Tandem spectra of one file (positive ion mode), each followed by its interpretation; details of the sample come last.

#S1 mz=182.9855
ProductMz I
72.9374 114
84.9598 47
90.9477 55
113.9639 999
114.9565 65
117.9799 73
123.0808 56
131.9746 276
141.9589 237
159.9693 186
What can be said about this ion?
Reads as inorganic or metal-containing ion. RT = 310 s

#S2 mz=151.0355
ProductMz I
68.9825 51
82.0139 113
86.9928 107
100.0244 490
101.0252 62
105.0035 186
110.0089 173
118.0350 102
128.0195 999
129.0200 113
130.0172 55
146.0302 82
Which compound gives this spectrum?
Reads as magnesium adduct ion (MgC5H7N2O2+). RT = 304 s

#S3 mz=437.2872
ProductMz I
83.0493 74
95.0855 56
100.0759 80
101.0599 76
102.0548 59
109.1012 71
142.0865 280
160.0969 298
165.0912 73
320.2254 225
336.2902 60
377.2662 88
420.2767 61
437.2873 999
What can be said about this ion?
Neutral losses: C2H4O2 to 377.2662. Small ions: 160.0969 C7H14NO3+, 142.0865 C7H12NO2+, 109.1012 C8H13+, 102.0548 C4H8NO2+, 101.0599 C5H9O2+, 100.0759 C5H10NO+, 95.0855 C7H11+, 83.0493 C5H7O+. No formula scored well. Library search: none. RT = 274 s

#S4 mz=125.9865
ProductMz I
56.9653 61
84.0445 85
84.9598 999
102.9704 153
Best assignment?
Reads as calcium adduct ion (CaC3H4NO2+). RT = 305 s

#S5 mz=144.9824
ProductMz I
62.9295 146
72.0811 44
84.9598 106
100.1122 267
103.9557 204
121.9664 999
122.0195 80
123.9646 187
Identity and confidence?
Reads as inorganic or metal-containing ion. RT = 318 s

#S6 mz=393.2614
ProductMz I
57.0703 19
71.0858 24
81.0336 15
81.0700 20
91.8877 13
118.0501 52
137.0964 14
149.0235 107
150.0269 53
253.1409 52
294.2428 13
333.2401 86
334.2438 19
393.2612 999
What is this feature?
C21H38NaO5+; most likely C21H38O5 as [M+Na]+. No structure assigned. RT = 276 s.
Fragment ions: 57.0703 C4H9+; 71.0858 C5H11+; 81.0336 C5H5O+; 81.0700 C6H9+; 137.0964 C9H13O+; 253.1409 C12H22NaO4+ (C9H16O lost); 333.2401 C19H34NaO3+ (C2H4O2 lost); 393.2612 C21H38NaO5+ (precursor)
Possible structures for C21H38O5 [M+Na]+ (probability): 1,4r-diacetoxy-2r-hydroxy-n-heptadeca-16-ene, C=CCCCCCCCCCCCC(CC(O)COC(C)=O)OC(C)=O 0.05; [(2R,4R)-2-acetyloxy-1-hydroxyheptadec-16-en-4-yl] acetate, C=CCCCCCCCCCCCC(CC(CO)OC(C)=O)OC(C)=O 0.03; other 0.92

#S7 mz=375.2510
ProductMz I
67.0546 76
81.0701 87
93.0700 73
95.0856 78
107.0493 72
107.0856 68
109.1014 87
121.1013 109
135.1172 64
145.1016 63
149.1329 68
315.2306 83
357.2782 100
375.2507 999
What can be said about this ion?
C21H36NaO4+; most likely C21H36O4 as [M+Na]+. No structure assigned. A better scan would help confirm this. RT = 285 s.
Fragment ions: 67.0546 C5H7+; 81.0701 C6H9+; 93.0700 C7H9+; 95.0856 C7H11+; 107.0493 C7H7O+; 107.0856 C8H11+; 109.1014 C8H13+; 121.1013 C9H13+; 135.1172 C10H15+; 145.1016 C11H13+; 149.1329 C11H17+; 315.2306 C19H32NaO2+ (C2H4O2 lost); 375.2507 C21H36NaO4+ (precursor)

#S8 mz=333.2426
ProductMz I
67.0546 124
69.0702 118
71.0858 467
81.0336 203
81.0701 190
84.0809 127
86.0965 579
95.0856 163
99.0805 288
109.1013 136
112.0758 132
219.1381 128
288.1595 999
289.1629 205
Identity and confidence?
Small ions: 112.0758 C6H10NO+, 109.1013 C8H13+, 99.0805 C6H11O+, 95.0856 C7H11+, 86.0965 C5H12N+, 84.0809 C5H10N+, 81.0701 C6H9+, 81.0336 C5H5O+, 71.0858 C5H11+, 69.0702 C5H9+, 67.0546 C5H7+. Commonly read as 86.0965 (leucine or isoleucine immonium), though other structures fit. No formula scored well. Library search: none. RT = 277 s

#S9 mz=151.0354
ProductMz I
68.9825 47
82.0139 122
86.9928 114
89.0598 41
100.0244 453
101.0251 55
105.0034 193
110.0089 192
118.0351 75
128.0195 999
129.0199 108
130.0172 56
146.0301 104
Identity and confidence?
Reads as magnesium adduct ion (MgC5H7N2O2+). RT = 263 s

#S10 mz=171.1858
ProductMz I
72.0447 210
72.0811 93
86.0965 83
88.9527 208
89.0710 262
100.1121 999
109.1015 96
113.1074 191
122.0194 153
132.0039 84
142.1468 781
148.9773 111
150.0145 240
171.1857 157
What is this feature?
C10H23N2+; most likely C10H22N2 as [M+H]+. No structure assigned. RT = 276 s.
Fragment ions: 72.0811 C4H10N+ (C6H13N lost); 86.0965 C5H12N+ (C5H11N lost); 100.1121 C6H14N+ (C4H9N lost); 113.1074 C6H13N2+ (C4H10 lost); 171.1857 C10H23N2+ (precursor)

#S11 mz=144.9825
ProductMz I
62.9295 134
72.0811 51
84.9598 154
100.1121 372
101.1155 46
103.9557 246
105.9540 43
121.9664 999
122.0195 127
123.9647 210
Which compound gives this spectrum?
Reads as inorganic or metal-containing ion. A better scan would help confirm this. RT = 307 s

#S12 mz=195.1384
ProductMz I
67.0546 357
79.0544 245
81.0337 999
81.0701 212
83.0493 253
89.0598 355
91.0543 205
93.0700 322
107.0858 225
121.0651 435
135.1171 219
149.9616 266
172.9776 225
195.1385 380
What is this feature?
C12H19O2+; most likely C12H18O2 as [M+H]+. No structure assigned. RT = 284 s.
Fragment ions: 67.0546 C5H7+ (C7H12O2 lost); 79.0544 C6H7+ (C6H12O2 lost); 81.0337 C5H5O+ (C7H14O lost); 81.0701 C6H9+ (C6H10O2 lost); 83.0493 C5H7O+ (C7H12O lost); 91.0543 C7H7+ (C5H12O2 lost); 93.0700 C7H9+ (C5H10O2 lost); 107.0858 C8H11+ (C4H8O2 lost); 121.0651 C8H9O+ (C4H10O lost); 135.1171 C10H15+ (C2H4O2 lost); 195.1385 C12H19O2+ (precursor)

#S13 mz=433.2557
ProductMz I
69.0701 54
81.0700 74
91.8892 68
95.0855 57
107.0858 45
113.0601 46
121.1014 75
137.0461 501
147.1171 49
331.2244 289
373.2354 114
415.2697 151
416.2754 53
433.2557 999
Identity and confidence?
Best ion formula, uncertain: C23H38NaO6+. A better scan would help confirm this. RT = 274 s

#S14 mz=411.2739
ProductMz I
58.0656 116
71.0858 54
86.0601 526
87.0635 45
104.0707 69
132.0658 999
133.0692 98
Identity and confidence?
The ion is C23H39O6+. Another ion of the same compound would help confirm this. Some main peaks are unassigned, so the spectrum may be mixed. RT = 309 s

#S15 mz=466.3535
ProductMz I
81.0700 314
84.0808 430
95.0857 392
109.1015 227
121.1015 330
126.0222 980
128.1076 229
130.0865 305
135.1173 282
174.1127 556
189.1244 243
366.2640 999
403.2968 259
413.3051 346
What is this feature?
Best ion formula, uncertain: C27H48NO5+. RT = 275 s.
Fragment ions: 81.0700 C6H9+; 84.0808 C5H10N+; 95.0857 C7H11+; 109.1015 C8H13+; 121.1015 C9H13+; 128.1076 C7H14NO+; 130.0865 C6H12NO2+; 135.1173 C10H15+; 174.1127 C8H16NO3+; 366.2640 C21H36NO4+ (C6H12O lost); 413.3051 C27H41O3+ (2 H2O + NH3 lost)

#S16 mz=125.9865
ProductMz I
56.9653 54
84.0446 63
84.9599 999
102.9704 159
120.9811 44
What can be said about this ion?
Reads as calcium adduct ion (CaC3H4NO2+). RT = 290 s

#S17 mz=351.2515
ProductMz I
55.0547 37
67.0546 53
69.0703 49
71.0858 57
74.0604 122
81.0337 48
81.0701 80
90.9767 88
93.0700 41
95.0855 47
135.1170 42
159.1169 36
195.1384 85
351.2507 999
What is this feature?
Small ions: 159.1169 C12H15+, 135.1170 C10H15+, 95.0855 C7H11+, 93.0700 C7H9+, 81.0701 C6H9+, 81.0337 C5H5O+, 74.0604 C3H8NO+, 71.0858 C5H11+, 69.0703 C5H9+, 67.0546 C5H7+, 55.0547 C4H7+. No formula scored well. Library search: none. RT = 275 s

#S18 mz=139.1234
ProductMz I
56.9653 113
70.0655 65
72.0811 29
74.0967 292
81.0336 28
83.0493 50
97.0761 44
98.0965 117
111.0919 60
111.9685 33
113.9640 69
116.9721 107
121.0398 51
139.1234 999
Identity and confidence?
Best ion formula, uncertain: C8H15N2+. This spectrum alone may not be enough to confirm it. RT = 283 s.
Fragment ions: 70.0655 C4H8N+ (C4H7N lost); 72.0811 C4H10N+ (C4H5N lost); 74.0967 C4H12N+ (C4H3N lost); 97.0761 C5H9N2+ (C3H6 lost); 98.0965 C6H12N+ (C2H3N lost); 111.0919 C6H11N2+ (C2H4 lost); 139.1234 C8H15N2+ (precursor)

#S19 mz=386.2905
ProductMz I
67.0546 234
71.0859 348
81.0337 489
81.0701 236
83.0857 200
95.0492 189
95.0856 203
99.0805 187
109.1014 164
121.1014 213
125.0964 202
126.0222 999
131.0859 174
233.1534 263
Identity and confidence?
C21H40NO5+; most likely C21H36O5 as [M+NH4]+. No structure assigned. RT = 279 s.
Fragment ions: 67.0546 C5H7+; 71.0859 C5H11+; 81.0337 C5H5O+; 81.0701 C6H9+; 83.0857 C6H11+; 95.0492 C6H7O+; 95.0856 C7H11+; 99.0805 C6H11O+; 109.1014 C8H13+; 121.1014 C9H13+; 125.0964 C8H13O+; 131.0859 C10H11+

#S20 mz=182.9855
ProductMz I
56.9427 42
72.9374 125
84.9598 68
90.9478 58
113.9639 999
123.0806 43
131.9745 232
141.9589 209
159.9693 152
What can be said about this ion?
Reads as inorganic or metal-containing ion. RT = 274 s

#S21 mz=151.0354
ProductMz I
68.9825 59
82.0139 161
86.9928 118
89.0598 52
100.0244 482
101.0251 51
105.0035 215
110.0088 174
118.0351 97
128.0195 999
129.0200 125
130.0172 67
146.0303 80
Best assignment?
Reads as magnesium adduct ion (MgC5H7N2O2+). RT = 284 s

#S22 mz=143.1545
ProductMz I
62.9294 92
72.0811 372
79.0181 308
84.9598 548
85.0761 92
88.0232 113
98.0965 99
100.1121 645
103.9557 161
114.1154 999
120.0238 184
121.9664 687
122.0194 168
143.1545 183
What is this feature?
C8H19N2+; most likely C8H18N2 as [M+H]+. No structure assigned. RT = 262 s

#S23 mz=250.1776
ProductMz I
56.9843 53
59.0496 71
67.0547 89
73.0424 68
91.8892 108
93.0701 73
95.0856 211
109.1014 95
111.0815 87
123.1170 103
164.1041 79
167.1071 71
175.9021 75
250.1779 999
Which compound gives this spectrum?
Tentatively 13-aminotridec-8-enoic acid, NCCCCC=CCCCCCCC(=O)O or a related isomer (C13H25NO2, [M+Na]+). Likely class: Fatty Acyls. Another ion of the same compound would help confirm this. RT = 264 s.
Fragment ions: 59.0496 C3H7O+ (C10H18NNaO lost); 67.0547 C5H7+ (C8H18NNaO2 lost); 93.0701 C7H9+ (C6H16NNaO2 lost); 95.0856 C7H11+ (C6H14NNaO2 lost); 109.1014 C8H13+ (C5H12NNaO2 lost); 111.0815 C7H11O+ (C6H14NNaO lost); 123.1170 C9H15+ (C4H10NNaO2 lost); 164.1041 C8H15NNaO+ (C5H10O lost); 167.1071 C10H15O2+ (C3H10NNa lost); 250.1779 C13H25NNaO2+ (precursor)

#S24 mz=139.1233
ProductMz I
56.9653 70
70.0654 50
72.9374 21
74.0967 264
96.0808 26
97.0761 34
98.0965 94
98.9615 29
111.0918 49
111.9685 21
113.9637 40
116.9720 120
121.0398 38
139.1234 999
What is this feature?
Best ion formula, uncertain: C8H15N2+. A better scan would help confirm this. RT = 305 s.
Fragment ions: 70.0654 C4H8N+ (C4H7N lost); 74.0967 C4H12N+ (C4H3N lost); 96.0808 C6H10N+ (C2H5N lost); 97.0761 C5H9N2+ (C3H6 lost); 98.0965 C6H12N+ (C2H3N lost); 111.0918 C6H11N2+ (C2H4 lost); 139.1234 C8H15N2+ (precursor)

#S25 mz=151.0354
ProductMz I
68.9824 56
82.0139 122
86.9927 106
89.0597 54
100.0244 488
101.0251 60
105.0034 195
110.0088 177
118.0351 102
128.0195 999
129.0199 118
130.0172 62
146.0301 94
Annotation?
Reads as magnesium adduct ion (MgC5H7N2O2+). RT = 315 s

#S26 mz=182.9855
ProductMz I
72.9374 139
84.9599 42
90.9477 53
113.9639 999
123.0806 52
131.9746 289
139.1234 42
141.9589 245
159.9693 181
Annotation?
Reads as inorganic or metal-containing ion. RT = 263 s

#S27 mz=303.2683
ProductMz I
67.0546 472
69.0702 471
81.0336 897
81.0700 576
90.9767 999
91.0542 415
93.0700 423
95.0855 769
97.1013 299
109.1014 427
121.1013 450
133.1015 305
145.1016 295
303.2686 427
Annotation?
The ion is C21H35O+. RT = 312 s.
Fragment ions: 67.0546 C5H7+; 69.0702 C5H9+; 81.0336 C5H5O+; 81.0700 C6H9+; 91.0542 C7H7+; 93.0700 C7H9+; 95.0855 C7H11+; 97.1013 C7H13+; 109.1014 C8H13+ (C13H22O lost); 121.1013 C9H13+ (C12H22O lost); 133.1015 C10H13+ (C11H22O lost); 145.1016 C11H13+ (C10H22O lost); 303.2686 C21H35O+ (precursor)
Possible structures for C21H34O [M+H]+ (probability): 2-[(8Z,11Z)-heptadeca-8,11-dienyl]furan, CCCCCC=CCC=CCCCCCCCc1ccco1 0.11; other 0.89

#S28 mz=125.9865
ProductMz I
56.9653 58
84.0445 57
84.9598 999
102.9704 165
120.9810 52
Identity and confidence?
Reads as calcium adduct ion (CaC3H4NO2+). RT = 278 s

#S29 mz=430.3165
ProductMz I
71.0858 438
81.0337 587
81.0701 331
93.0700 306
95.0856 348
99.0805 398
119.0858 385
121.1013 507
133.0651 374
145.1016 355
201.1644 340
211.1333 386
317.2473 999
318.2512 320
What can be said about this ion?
C23H44NO6+; most likely C23H40O6 as [M+NH4]+. No structure assigned. RT = 283 s.
Fragment ions: 71.0858 C5H11+; 81.0337 C5H5O+; 81.0701 C6H9+; 93.0700 C7H9+; 95.0856 C7H11+; 99.0805 C6H11O+; 119.0858 C9H11+; 121.1013 C9H13+; 133.0651 C9H9O+; 145.1016 C11H13+; 201.1644 C15H21+; 211.1333 C12H19O3+; 317.2473 C21H33O2+ (C2H11NO4 lost)
